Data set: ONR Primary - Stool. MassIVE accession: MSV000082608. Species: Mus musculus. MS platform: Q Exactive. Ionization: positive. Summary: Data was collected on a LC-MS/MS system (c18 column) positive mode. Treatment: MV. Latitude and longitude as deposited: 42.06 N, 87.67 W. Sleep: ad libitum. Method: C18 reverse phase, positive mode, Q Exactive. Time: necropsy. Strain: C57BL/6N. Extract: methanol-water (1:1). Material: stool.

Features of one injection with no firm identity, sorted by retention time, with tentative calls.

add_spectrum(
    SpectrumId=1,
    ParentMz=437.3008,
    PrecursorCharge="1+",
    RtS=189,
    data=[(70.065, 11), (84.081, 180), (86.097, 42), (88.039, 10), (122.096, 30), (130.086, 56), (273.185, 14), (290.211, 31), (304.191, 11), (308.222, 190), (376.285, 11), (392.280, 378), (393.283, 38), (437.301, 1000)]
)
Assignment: Losses from the precursor: CH3NO to 392.280. Candidate ion formulas, none certain: C24H41N2O5+ 0.77. Under C24H41N2O5+: fragment formulas: 392.280 C23H38NO4+, 308.222 C18H30NO3+, 290.211 C18H28NO2+, 130.086 C6H12NO2+, 122.096 C8H12N+, 86.097 C5H12N+, 84.081 C5H10N+. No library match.

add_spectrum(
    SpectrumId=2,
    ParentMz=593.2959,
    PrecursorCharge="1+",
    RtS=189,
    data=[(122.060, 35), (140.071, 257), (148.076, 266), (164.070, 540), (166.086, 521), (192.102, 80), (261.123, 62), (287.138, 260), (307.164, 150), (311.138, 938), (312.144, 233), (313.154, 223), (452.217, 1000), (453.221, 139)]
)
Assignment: C32H41N4O7+; most likely C32H40N4O7 as [M+H]+. No structure assigned. Confidence 0.88.
Assigned peaks: 140.071: C7H10NO2+ | 148.076: C9H10NO+ | 164.070: C9H10NO2+ | 166.086: C9H12NO2+ | 192.102: C11H14NO2+ | 261.123: C14H17N2O3+ | 287.138: C16H19N2O3+ | 307.164: C16H23N2O4+ | 311.138: C18H19N2O3+ | 313.154: C18H21N2O3+ | 452.217: C25H30N3O5+

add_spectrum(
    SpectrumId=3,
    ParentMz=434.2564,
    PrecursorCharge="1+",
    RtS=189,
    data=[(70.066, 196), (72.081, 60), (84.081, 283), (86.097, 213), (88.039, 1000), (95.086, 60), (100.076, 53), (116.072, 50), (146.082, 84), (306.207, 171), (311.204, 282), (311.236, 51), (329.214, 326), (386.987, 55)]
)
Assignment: Candidate ion formulas, none certain: C21H40NO6S+ 0.74. Top candidate: [M+H]+ of C21H39NO6S. Under C21H40NO6S+: fragment formulas: 329.214 C18H33O3S+, 311.204 C18H31O2S+, 306.207 C18H28NO3+, 146.082 C6H12NO3+, 116.072 C5H10NO2+, 100.076 C5H10NO+, 95.086 C7H11+, 88.039 C3H6NO2+, 86.097 C5H12N+, 84.081 C5H10N+, 72.081 C4H10N+, 70.066 C4H8N+. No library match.

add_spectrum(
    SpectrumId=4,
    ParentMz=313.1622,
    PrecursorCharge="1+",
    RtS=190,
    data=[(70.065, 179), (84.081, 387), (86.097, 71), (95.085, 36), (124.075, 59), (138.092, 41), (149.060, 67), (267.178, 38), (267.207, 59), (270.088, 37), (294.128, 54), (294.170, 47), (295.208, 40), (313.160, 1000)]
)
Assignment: Low-mass fragments fit 138.092 C8H12NO+, 95.085 C7H11+, 86.097 C5H12N+, 84.081 C5H10N+, 70.065 C4H8N+. Possible markers: 86.097 (leucine or isoleucine immonium), 84.081 (lysine or pipecolate immonium), 70.065 (proline immonium). No formula scored well. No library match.

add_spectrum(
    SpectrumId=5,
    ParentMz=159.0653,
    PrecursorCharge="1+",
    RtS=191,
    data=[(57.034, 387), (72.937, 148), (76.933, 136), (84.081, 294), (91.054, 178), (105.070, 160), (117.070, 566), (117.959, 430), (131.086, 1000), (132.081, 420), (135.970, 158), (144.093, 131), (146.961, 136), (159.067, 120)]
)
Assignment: Low-mass fragments fit 105.070 C8H9+, 91.054 C7H7+, 57.034 C3H5O+. Possible markers: 91.054 (benzyl or tropylium). No formula scored well. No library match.

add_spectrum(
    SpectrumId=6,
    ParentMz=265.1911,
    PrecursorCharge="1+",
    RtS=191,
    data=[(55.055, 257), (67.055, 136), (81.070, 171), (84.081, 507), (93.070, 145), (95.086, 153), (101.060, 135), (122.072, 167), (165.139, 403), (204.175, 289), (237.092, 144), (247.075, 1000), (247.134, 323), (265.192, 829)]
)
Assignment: The ion is C15H25N2O2+. A better scan would help confirm this. Confidence 0.92.
Structure candidates, most likely first: Ketobemidone, CCC(=O)C1(c2cccc(O)c2)CCN(C)CC1 as [M+NH4]+: 19% | Methoxetamine, CCNC1(c2cccc(OC)c2)CCCCC1=O as [M+NH4]+: 10% | Sophoranol, O=C1CCCC2C3CCCN4CCCC(O)(CN12)C34 as [M+H]+: 4% | O=C1CCCC2(O)C3CCCN4CCCC(CN12)C34 as [M+H]+: 4% | 6.beta.-Hydroxylupanine, O=C1CCCC2C3CC(C4CCCCN4C3)C(O)N12 as [M+H]+: 4% | none of these: 59%
Assigned peaks: 55.055: C4H7+ | 67.055: C5H7+ | 81.070: C6H9+ | 84.081: C5H10N+ | 93.070: C7H9+ | 95.086: C7H11+ | 101.060: C5H9O2+ | 122.072: C8H10O+• | 165.139: C10H17N2+ | 204.175: C14H22N+ (CH3NO2 lost) | 265.192: C15H25N2O2+ (precursor)

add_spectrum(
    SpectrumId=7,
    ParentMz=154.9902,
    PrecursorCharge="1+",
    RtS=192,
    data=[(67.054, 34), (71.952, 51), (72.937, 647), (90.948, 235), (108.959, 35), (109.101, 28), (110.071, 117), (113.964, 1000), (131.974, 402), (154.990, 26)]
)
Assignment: Reads as inorganic or metal-containing ion. Confidence 0.80.

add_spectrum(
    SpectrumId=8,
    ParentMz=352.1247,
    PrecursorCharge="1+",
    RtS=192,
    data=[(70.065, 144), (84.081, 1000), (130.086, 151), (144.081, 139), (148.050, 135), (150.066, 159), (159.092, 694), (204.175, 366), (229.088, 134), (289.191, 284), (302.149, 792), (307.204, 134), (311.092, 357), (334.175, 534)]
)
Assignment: Low-mass fragments fit 159.092 C10H11N2+, 144.081 C10H10N+, 84.081 C5H10N+, 70.065 C4H8N+. Possible markers: 159.092 (tryptophan immonium), 84.081 (lysine or pipecolate immonium). No formula scored well. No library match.
